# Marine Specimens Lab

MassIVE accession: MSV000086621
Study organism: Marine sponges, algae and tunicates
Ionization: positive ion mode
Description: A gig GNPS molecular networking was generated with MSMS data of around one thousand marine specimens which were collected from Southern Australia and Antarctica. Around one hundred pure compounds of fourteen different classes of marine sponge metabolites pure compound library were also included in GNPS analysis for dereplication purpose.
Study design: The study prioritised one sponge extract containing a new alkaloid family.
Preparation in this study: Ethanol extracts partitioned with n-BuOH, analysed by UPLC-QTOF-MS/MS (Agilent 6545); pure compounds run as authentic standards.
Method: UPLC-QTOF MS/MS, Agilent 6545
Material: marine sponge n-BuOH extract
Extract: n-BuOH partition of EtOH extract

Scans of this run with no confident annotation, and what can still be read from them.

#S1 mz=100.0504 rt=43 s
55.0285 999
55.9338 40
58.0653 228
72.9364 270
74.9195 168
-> Tentative composition C3H6N3O+. Estimated probability 0.68.
Peak assignments: 55.0285: C2H3N2+ loss of CH3NO
Chance of each structure for C3H5N3O [M+H]+: cyacetacide, N#CCC(=O)NN (11%); NC1=NCNC1=O (in silico) (5%); 4-iminopyrazolidin-3-one, N=C1CNNC1=O (4%); other (80%)

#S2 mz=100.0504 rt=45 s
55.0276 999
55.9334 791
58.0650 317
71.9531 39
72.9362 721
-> Tentative composition C3H6N3O+. Some main peaks are unassigned, so the spectrum may be mixed.

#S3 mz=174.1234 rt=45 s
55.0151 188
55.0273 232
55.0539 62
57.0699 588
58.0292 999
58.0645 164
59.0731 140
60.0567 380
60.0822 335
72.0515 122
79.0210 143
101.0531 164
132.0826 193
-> Likely formula C7H15N3O2 ([M+H]+, ion C7H16N3O2+). A better scan would help confirm this. Estimated probability 0.88.
Peak assignments: 55.0539: C4H7+ loss of C3H9N3O2; 57.0699: C4H9+ loss of C3H7N3O2; 58.0292: C2H4NO+ loss of C5H12N2O; 58.0645: C3H8N+ loss of C4H8N2O2; 60.0822: C3H10N+ loss of C4H6N2O2
Chance of each structure for C7H15N3O2 [M+H]+: butyl 2-(diaminomethylideneamino)acetate, CCCCOC(=O)CN=C(N)N (27%); tert-butyl 2-(diaminomethylideneamino)acetate, CC(C)(C)OC(=O)CN=C(N)N (26%); other (47%)

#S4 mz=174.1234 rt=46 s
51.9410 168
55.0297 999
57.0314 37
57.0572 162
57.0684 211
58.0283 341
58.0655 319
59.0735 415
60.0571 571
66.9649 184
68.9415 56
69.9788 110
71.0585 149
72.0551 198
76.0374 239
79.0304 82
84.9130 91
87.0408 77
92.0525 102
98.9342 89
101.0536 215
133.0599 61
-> Ion formula C7H16N3O2+; adduct and structure open. A better scan would help confirm this. Estimated probability 0.95.
Peak assignments: 55.0297: C2H3N2+ loss of C5H13NO2; 57.0684: C4H9+ loss of C3H7N3O2; 58.0283: C2H4NO+ loss of C5H12N2O; 58.0655: C3H8N+ loss of C4H8N2O2; 79.0304: C4H3N2+ loss of C3H13NO2
Chance of each structure for C7H15N3O2 [M+H]+: butyl 2-(diaminomethylideneamino)acetate, CCCCOC(=O)CN=C(N)N (10%); other (90%)

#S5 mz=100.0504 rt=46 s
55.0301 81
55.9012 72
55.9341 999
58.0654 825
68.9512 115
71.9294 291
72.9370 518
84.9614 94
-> Ion formula C3H6N3O+; adduct and structure open. A better scan would help confirm this. Some main peaks are unassigned, so the spectrum may be mixed.

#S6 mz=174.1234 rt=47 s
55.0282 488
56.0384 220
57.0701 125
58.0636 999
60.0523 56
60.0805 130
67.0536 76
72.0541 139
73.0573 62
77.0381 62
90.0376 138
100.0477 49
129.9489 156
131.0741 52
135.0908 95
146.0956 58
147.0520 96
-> Ion formula C7H16N3O2+; adduct and structure open. A better scan would help confirm this. Estimated probability 0.95.
Peak assignments: 55.0282: C2H3N2+ loss of C5H13NO2; 57.0701: C4H9+ loss of C3H7N3O2; 58.0636: C3H8N+ loss of C4H8N2O2; 60.0805: C3H10N+ loss of C4H6N2O2; 67.0536: C5H7+ loss of C2H9N3O2; 77.0381: C6H5+ loss of CH11N3O2
Chance of each structure for C7H15N3O2 [M+H]+: butyl 2-(diaminomethylideneamino)acetate, CCCCOC(=O)CN=C(N)N (10%); other (90%)

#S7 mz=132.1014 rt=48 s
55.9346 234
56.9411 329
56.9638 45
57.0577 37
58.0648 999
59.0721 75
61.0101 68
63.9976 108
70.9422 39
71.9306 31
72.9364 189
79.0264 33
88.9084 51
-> Likely formula C6H13NO2 ([M+H]+, ion C6H14NO2+). Likely class: Carboxylic acids and derivatives. Estimated probability 0.72.
Peak assignments: 58.0648: C3H8N+ loss of C3H6O2

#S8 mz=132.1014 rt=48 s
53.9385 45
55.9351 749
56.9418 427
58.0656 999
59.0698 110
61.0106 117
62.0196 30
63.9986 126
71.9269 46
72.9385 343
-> Likely formula C6H13NO2 ([M+H]+, ion C6H14NO2+). Some main peaks are unassigned, so the spectrum may be mixed.

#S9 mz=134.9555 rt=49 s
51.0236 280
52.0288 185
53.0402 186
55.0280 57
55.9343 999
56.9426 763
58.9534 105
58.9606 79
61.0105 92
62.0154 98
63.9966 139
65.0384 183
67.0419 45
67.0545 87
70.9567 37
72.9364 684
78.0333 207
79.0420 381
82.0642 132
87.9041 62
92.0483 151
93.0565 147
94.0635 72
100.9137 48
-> Probably not a sample metabolite as such: iron adduct ion, FeC2H7OS+. Estimated probability 0.97.

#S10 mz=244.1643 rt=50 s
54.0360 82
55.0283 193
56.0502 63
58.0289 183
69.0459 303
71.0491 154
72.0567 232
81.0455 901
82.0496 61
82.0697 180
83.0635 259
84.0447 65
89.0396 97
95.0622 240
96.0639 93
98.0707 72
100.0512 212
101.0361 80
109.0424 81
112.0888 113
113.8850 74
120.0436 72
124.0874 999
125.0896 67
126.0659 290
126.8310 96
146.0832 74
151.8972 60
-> Small ions: 84.0447 C4H6NO+, 81.0455 C4H5N2+, 58.0289 C2H4NO+, 56.0502 C3H6N+, 55.0283 C2H3N2+. Tentative formulas, best first: C11H22N3O3+, score 0.22. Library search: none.

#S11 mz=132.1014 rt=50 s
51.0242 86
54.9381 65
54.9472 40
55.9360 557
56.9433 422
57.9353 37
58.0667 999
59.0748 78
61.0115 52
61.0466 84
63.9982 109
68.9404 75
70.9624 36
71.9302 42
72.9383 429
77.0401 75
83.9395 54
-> Tentative composition C6H14NO2+. A better scan would help confirm this. Some main peaks are unassigned, so the spectrum may be mixed.

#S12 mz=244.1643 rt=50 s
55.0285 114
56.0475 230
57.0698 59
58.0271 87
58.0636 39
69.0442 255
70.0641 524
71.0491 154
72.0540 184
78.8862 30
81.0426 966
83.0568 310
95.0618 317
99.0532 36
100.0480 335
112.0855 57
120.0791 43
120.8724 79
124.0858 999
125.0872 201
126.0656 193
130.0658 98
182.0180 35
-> Small ions: 70.0641 C4H8N+, 69.0442 C3H5N2+, 57.0698 C4H9+, 55.0285 C2H3N2+. No formula scored well. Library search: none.

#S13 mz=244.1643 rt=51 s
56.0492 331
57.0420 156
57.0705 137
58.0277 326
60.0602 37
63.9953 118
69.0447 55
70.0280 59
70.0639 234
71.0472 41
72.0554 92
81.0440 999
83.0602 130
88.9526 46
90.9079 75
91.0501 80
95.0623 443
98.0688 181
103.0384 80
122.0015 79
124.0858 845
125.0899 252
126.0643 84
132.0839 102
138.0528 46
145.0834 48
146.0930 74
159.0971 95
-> Small ions: 103.0384 C4H7O3+, 83.0602 C4H7N2+, 70.0639 C4H8N+, 70.0280 C3H4NO+, 69.0447 C3H5N2+, 58.0277 C2H4NO+, 57.0705 C4H9+, 56.0492 C3H6N+. No formula scored well. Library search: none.

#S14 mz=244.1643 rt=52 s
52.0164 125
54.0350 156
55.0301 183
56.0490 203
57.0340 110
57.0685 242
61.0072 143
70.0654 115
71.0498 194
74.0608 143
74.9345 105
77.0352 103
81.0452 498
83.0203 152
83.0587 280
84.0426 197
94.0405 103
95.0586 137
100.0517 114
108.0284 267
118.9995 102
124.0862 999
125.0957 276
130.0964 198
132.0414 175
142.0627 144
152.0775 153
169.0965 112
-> Small ions: 130.0964 C5H12N3O+, 81.0452 C4H5N2+, 74.0608 C3H8NO+, 70.0654 C4H8N+, 57.0685 C4H9+, 57.0340 C3H5O+, 56.0490 C3H6N+, 55.0301 C2H3N2+. Tentative formulas, best first: C11H22N3O3+, score 0.15. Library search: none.

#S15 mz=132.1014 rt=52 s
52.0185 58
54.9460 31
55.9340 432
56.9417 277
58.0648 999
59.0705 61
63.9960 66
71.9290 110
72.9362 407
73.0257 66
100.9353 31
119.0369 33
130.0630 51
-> Likely formula C6H13NO2 ([M+H]+, ion C6H14NO2+). Some main peaks are unassigned, so the spectrum may be mixed.

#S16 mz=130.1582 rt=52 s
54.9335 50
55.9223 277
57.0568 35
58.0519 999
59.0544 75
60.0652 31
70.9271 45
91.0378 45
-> Tentative composition C8H20N+. Some main peaks are unassigned, so the spectrum may be mixed.

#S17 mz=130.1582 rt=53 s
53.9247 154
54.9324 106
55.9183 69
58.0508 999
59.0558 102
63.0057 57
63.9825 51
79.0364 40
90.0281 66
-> Tentative composition C8H20N+. Some main peaks are unassigned, so the spectrum may be mixed.

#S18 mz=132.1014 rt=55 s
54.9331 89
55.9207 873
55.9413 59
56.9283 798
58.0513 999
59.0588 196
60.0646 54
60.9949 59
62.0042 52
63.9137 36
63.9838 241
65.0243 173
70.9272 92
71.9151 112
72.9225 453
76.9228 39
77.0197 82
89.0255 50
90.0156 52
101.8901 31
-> Ion formula C6H14NO2+; adduct and structure open. Some main peaks are unassigned, so the spectrum may be mixed.

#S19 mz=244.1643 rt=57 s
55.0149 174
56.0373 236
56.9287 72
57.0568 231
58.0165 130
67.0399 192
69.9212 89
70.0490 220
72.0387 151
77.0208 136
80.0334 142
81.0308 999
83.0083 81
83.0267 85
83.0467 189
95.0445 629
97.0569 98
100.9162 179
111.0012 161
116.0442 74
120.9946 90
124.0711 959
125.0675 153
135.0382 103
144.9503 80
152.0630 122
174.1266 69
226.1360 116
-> Tentative formulas, best first: C11H22N3O3+, score 0.09. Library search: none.
